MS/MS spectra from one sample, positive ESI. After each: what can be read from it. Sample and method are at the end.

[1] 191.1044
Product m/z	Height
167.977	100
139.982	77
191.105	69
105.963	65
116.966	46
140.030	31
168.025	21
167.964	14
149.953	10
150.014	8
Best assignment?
Reads as inorganic or metal-containing ion. A better scan would help confirm this. It comes off at 4.2 min.

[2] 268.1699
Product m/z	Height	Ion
268.170	100	C18H22NO+ precursor
210.128	23	C15H16N+ loss of C3H6O
253.146	22	C17H19NO+•
225.152	3	C16H19N+•
224.143	1	C16H18N+ loss of C2H4O
What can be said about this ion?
C18H22NO+; most likely C18H21NO as [M+H]+. No structure assigned. It comes off at 4.9 min.
Ranked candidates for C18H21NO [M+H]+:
  7% 4-[3-[3-(dimethylamino)phenyl]phenyl]butan-2-one, CC(=O)CCc1cccc(-c2cccc(N(C)C)c2)c1
  4% 4-(dibenzylamino)butan-2-one, CC(=O)CCN(Cc1ccccc1)Cc1ccccc1
  89% something else

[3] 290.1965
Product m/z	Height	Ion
150.128	100	C10H16N+ loss of C4H12O5
272.203	65
203.059	57
227.128	53	C12H19O4+ loss of C2H9NO
179.000	51
123.080	50	C8H11O+ loss of C6H17NO4
266.909	39
127.076	38	C7H11O2+ loss of C7H17NO3
What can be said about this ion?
Ion formula probably C14H28NO5+. It comes off at 5.3 min.

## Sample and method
Source given for the study: environmental samples
MS platform: Q Exactive
Sample: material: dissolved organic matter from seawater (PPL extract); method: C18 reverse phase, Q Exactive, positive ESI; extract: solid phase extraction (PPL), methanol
Title: Lab ETNP 2017 and 2018
Repository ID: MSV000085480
